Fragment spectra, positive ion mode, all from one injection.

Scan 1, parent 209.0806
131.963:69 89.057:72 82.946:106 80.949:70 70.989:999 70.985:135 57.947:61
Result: Ion C11H13O4+, likely [M+H]+ of C11H12O4; structure open. Much of the strong signal is not assigned to this ion. RT = 24.4 min

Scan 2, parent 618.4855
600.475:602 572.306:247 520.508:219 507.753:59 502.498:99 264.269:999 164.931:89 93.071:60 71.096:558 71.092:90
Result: Likely the lipid CerP 34:1;O2 (C34H68NO6P, [M+H]+). This scan alone may not settle the call. Confidence 0.73. RT = 24.4 min.
Peak assignments: 600.475 = C34H67NO5P+ (loss of H2O); 264.269 = C18H34N+; 93.071 = C7H9+

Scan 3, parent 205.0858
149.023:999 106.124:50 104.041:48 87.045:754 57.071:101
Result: Likely Monobutyl phthalate, CCCCOC(=O)c1ccccc1C(=O)O or a close isomer (C12H14O4, [M+H-H2O]+). Confidence 0.80. RT = 24.4 min.
Candidates for C12H14O4 [M+H-H2O]+, with the chance of each: Monobutyl phthalate, CCCCOC(=O)c1ccccc1C(=O)O, p=47%; not listed, p=53%
Peak assignments: 149.023 = C8H5O3+ (loss of C4H8); 87.045 = C4H7O2+; 57.071 = C4H9+

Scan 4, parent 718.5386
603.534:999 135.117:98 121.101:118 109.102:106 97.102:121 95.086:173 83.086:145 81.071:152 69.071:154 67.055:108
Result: Ion formula C39H77NO8P+; adduct and structure open. Confidence 0.99. RT = 24.4 min.
Peak assignments: 135.117 = C10H15+; 121.101 = C9H13+; 109.102 = C8H13+; 97.102 = C7H13+; 95.086 = C7H11+; 83.086 = C6H11+; 81.071 = C6H9+; 69.071 = C5H9+; 67.055 = C5H7+

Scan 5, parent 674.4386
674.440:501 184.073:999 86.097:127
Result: Tentative composition C35H65NO9P+. Confidence 0.90. RT = 24.4 min.
Peak assignments: 674.440 = precursor; 86.097 = C5H12N+

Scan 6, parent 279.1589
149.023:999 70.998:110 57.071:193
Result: Ion C16H23O4+, likely [M+H]+ of C16H22O4; structure open. Confidence 1.00. RT = 24.5 min.
Candidates for C16H22O4 [M+H]+, with the chance of each: Dibutyl phthalate, CCCCOC(=O)c1ccccc1C(=O)OCCCC, p=30%; Diisobutyl phthalate, CC(C)COC(=O)c1ccccc1C(=O)OCC(C)C, p=7%; not listed, p=63%
Peak assignments: 149.023 = C8H5O3+; 57.071 = C4H9+

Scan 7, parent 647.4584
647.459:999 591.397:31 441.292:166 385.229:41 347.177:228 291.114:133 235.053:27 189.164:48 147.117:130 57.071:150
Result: Tentatively Irgafos 168, CC(C)(C)c1ccc(OP(Oc2ccc(C(C)(C)C)cc2C(C)(C)C)Oc2ccc(C(C)(C)C)cc2C(C)(C)C)c(C(C)(C)C)c1 or a related isomer (C42H63O3P, [M+H]+). Confidence 0.61. RT = 24.5 min.
Candidates for C42H63O3P [M+H]+, with the chance of each: Irgafos 168, CC(C)(C)c1ccc(OP(Oc2ccc(C(C)(C)C)cc2C(C)(C)C)Oc2ccc(C(C)(C)C)cc2C(C)(C)C)c(C(C)(C)C)c1, p=50%; tris(3,5-ditert-butylphenyl) phosphite, CC(C)(C)c1cc(OP(Oc2cc(C(C)(C)C)cc(C(C)(C)C)c2)Oc2cc(C(C)(C)C)cc(C(C)(C)C)c2)cc(C(C)(C)C)c1, p=4%; not listed, p=46%
Peak assignments: 647.459 = precursor; 591.397 = C38H56O3P+ (loss of C4H8); 347.177 = C20H28O3P+; 235.053 = C12H12O3P+; 189.164 = C14H21+; 147.117 = C11H15+; 57.071 = C4H9+

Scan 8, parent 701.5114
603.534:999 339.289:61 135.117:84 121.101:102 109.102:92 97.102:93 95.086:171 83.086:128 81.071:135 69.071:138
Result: Ion formula C39H74O8P+; adduct and structure open. RT = 24.5 min

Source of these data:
MS platform: Q Exactive
Method: reverse phase LC, Q Exactive, positive mode
Run type: standard
Material: lipid standard mix
Title: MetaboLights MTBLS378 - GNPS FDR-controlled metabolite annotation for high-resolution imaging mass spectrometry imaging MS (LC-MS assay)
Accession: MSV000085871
